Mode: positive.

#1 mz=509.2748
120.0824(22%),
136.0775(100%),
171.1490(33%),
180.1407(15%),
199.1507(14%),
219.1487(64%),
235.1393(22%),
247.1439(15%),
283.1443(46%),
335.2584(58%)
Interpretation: Ion formula probably C28H37N4O5+. Elutes at 298 s.

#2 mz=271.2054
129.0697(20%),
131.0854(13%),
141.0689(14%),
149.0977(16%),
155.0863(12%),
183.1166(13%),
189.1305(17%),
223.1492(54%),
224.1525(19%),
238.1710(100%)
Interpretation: Fragments with one fitting formula: 155.0863 C12H11+, 149.0977 C10H13O+. Elutes at 309 s.

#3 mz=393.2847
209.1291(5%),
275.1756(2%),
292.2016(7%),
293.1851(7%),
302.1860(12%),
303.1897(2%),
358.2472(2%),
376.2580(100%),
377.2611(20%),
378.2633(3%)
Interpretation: Ion formula probably C21H37N4O3+. Another ion of the same compound would help confirm this. Elutes at 312 s.

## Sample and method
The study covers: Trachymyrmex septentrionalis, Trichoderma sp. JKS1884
MS platform: maXis
This injection: extract: dichloromethane:methanol 2:1; treatment: untreated (dry); material: fungus garden; time: day 4
Study: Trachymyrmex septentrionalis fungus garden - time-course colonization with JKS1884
